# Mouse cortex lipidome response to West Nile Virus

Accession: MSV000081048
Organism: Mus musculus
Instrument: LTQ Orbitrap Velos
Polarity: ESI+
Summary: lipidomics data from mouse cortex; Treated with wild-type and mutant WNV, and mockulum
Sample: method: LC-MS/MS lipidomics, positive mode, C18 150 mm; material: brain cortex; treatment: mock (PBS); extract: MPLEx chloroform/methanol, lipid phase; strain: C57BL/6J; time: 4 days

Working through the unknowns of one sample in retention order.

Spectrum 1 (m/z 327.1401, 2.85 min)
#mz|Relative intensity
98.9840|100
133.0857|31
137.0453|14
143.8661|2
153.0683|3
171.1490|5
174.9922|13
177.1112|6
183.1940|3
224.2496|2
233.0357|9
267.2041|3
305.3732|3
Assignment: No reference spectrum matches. Formula: undetermined. Low-mass fragments fit 133.0857 C6H13O3+.

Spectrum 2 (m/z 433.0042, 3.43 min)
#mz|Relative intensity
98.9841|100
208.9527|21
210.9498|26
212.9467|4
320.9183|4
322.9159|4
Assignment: Reads as inorganic or metal-containing ion. (p = 0.80)

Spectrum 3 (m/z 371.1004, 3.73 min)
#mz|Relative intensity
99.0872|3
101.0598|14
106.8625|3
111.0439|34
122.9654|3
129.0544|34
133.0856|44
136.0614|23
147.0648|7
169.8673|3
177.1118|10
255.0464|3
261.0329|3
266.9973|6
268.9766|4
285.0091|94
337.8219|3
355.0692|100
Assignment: Reads as siloxane background ion. (p = 0.95)

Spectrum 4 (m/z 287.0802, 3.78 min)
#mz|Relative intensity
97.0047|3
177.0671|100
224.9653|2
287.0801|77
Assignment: Best ion formula, uncertain: C9H21O6P2+. (p = 0.67).
Candidates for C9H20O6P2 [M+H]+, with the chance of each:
- CCC1(COP(C)(=O)OC)COP(C)(=O)OC1 (0.29)
- other (0.71)
Annotated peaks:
- 287.0801 = C9H21O6P2+ (precursor)
- 177.0671 = C7H14O3P+

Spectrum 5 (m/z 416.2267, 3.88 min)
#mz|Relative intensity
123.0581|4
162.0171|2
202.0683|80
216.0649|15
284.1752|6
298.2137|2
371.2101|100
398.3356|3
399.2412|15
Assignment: Composition C20H34NO8+; not identified further. A better scan would help confirm this.

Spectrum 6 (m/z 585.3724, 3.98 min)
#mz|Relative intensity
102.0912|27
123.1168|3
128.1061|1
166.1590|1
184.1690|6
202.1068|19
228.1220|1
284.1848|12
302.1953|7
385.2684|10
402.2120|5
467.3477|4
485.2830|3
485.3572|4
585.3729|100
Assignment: Likely formula C30H52N2O9 ([M+H]+, ion C30H53N2O9+). (p = 0.72).
Annotated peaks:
- 585.3729 = C30H53N2O9+ (precursor)
- 485.3572 = C26H49N2O6+
- 485.2830 = C24H41N2O8+
- 467.3477 = C26H47N2O5+
- 402.2120 = C19H32NO8+
- 385.2684 = C20H37N2O5+
- 302.1953 = C15H28NO5+
- 284.1848 = C15H26NO4+
- 202.1068 = C9H16NO4+
- 184.1690 = C11H22NO+
- 128.1061 = C7H14NO+
- 123.1168 = C9H15+
- 102.0912 = C5H12NO+

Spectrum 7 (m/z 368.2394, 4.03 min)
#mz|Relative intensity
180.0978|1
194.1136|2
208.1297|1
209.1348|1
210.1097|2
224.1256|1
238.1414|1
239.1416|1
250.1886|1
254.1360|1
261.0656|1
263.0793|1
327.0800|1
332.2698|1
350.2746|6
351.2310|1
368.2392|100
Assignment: Best ion formula, uncertain: C18H35NNaO5+. This ion alone may not settle the call.

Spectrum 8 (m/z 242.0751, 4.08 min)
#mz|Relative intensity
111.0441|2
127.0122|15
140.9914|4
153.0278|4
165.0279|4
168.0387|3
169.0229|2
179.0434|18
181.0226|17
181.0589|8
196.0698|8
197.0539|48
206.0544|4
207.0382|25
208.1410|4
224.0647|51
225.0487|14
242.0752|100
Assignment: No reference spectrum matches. Formula: undetermined. Mass differences fit NH3 to 225.0487, H2O to 224.0647, H2O + NH3 to 207.0382, CH3NO to 197.0539.

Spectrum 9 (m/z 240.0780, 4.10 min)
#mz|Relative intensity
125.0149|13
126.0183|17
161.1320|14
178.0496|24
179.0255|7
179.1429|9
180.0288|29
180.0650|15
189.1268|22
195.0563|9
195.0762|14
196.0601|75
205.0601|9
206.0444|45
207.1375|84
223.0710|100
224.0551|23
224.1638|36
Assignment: Best ion formula, uncertain: C12H15ClNO2+. A better scan would help confirm this. Much of the strong signal is not assigned to this ion.

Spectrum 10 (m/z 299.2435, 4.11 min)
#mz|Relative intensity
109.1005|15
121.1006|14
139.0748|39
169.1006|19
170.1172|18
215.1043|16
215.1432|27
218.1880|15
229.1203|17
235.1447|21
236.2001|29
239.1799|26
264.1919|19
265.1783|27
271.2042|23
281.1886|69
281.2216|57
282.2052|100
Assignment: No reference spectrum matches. Formula: undetermined. Low-mass fragments fit 170.1172 C9H16NO2+, 121.1006 C9H13+, 109.1005 C8H13+.

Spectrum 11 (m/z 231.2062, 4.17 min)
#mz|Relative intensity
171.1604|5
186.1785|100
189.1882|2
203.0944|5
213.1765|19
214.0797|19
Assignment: Best ion formula, uncertain: C12H27N2O2+. A better scan would help confirm this. Much of the strong signal is not assigned to this ion.

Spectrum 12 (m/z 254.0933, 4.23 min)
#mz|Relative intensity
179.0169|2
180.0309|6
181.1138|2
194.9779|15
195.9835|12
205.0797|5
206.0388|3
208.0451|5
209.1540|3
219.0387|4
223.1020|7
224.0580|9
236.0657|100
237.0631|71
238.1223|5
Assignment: Composition C13H17ClNO2+; not identified further. A better scan would help confirm this.

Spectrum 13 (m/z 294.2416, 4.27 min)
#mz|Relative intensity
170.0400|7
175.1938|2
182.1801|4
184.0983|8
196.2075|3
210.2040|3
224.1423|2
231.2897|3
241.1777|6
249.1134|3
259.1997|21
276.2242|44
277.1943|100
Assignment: Composition C18H32NO2+; not identified further. A better scan would help confirm this. Much of the strong signal is not assigned to this ion.

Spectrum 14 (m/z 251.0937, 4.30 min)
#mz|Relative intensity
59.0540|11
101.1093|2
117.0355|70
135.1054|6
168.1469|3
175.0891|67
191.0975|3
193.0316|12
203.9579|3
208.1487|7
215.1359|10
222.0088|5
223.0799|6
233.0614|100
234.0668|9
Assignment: Composition C13H16ClN2O+; not identified further. A better scan would help confirm this.

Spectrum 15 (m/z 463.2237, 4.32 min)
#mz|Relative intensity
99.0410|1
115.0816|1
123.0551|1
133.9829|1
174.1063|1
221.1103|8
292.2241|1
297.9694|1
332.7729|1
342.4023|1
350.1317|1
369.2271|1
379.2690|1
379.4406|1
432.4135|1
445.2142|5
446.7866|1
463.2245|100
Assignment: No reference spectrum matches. Ranked ion formulas (unconfirmed): C16H31N8O8+ (55% of fragment height). Mass differences fit H2O to 445.2142. Low-mass fragments fit 123.0551 C6H7N2O+.

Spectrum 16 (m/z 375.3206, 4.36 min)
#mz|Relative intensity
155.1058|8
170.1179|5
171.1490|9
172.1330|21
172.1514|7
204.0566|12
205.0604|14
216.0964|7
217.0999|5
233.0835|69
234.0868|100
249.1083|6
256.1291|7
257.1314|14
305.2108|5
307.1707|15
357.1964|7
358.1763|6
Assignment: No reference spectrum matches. Formula: undetermined. Low-mass fragments fit 172.1330 C9H18NO2+, 171.1490 C9H19N2O+, 170.1179 C9H16NO2+.

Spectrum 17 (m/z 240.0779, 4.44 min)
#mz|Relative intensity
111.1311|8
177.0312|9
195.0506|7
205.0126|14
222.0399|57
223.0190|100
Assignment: Composition C12H15ClNO2+; not identified further. A better scan would help confirm this. Much of the strong signal is not assigned to this ion.

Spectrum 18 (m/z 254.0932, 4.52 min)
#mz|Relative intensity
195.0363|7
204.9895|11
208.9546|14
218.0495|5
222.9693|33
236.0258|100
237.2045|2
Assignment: Composition C13H17ClNO2+; not identified further. A better scan would help confirm this. Much of the strong signal is not assigned to this ion.

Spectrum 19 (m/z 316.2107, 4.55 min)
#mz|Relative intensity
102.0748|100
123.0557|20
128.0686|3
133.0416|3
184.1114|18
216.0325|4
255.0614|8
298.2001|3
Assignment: Composition C16H30NO5+; not identified further. A better scan would help confirm this.

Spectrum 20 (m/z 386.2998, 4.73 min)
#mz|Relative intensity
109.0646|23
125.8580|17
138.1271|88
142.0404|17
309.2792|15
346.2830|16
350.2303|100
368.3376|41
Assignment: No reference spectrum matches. Formula: undetermined. Low-mass fragments fit 138.1271 C9H16N+, 109.0646 C7H9O+.

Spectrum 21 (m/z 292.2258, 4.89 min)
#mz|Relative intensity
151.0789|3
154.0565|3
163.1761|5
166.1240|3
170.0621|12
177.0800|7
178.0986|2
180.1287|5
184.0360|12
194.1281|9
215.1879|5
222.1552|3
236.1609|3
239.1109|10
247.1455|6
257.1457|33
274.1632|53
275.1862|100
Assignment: Composition C18H30NO2+; not identified further. Much of the strong signal is not assigned to this ion.

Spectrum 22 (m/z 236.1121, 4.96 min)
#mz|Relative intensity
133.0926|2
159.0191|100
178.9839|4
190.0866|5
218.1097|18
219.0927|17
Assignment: Best ion formula, uncertain: C9H18NO6+. A better scan would help confirm this. Much of the strong signal is not assigned to this ion.

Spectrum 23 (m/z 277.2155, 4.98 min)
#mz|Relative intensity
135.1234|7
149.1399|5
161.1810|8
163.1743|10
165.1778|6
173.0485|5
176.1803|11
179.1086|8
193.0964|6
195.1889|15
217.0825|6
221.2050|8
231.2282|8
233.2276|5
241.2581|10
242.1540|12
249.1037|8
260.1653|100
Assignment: Composition C18H29O2+; not identified further. A better scan would help confirm this. Much of the strong signal is not assigned to this ion.

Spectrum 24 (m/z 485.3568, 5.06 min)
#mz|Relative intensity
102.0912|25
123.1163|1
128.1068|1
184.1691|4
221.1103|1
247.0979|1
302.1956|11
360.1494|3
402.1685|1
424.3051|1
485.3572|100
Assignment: Likely CC1(C)CC(OC(=O)CCC(=O)OC2CC(C)(C)N(CCO)C(C)(C)C2)CC(C)(C)N1CCO (C26H48N2O6, [M+H]+). (p = 0.70).
Candidates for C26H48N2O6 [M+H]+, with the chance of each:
- CC1(C)CC(OC(=O)CCC(=O)OC2CC(C)(C)N(CCO)C(C)(C)C2)CC(C)(C)N1CCO (0.70)
- CCON1C(C)(C)CC(OC(=O)CCC(=O)OC2CC(C)(C)N(OCC)C(C)(C)C2)CC1(C)C (0.04)
- other (0.26)
Annotated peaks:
- 485.3572 = C26H49N2O6+ (precursor)
- 424.3051 = C24H42NO5+ loss of C2H7NO
- 302.1956 = C15H28NO5+ (piece *OC(=O)CCC(=O)OC1CC(C)(C)N(CCO)C(C)(C)C1)
- 184.1691 = C11H22NO+ (piece *C1CC(C)(C)N(CCO)C(C)(C)C1)
- 123.1163 = C9H15+
- 102.0912 = C5H12NO+

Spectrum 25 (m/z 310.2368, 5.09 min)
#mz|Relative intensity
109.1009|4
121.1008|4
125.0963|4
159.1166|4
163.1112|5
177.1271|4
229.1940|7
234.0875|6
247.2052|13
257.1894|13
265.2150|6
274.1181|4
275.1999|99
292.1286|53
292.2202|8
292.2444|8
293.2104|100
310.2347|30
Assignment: Likely formula C18H28O3 ([M+NH4]+, ion C18H32NO3+). (p = 0.78).
Candidates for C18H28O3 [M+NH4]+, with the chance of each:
- FA 18:4+1O, CCC=CCC1C(=O)C=CC1CCCCCCCC(=O)O (0.10)
- 12,13(S)-EOTrE, CCC=CCC1OC1=CC=CCCCCCCCC(=O)O (0.04)
- other (0.86)
Annotated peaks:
- 310.2347 = C18H32NO3+ (precursor)
- 293.2104 = C18H29O3+ loss of NH3
- 275.1999 = C18H27O2+ loss of H2O + NH3
- 265.2150 = C17H29O2+ loss of CH3NO
- 257.1894 = C18H25O+ loss of 2 H2O + NH3
- 247.2052 = C17H27O+ loss of CH5NO2
- 229.1940 = C17H25+ loss of CH7NO3
- 177.1271 = C12H17O+
- 163.1112 = C11H15O+
- 159.1166 = C12H15+
- 125.0963 = C8H13O+
- 121.1008 = C9H13+
- 109.1009 = C8H13+
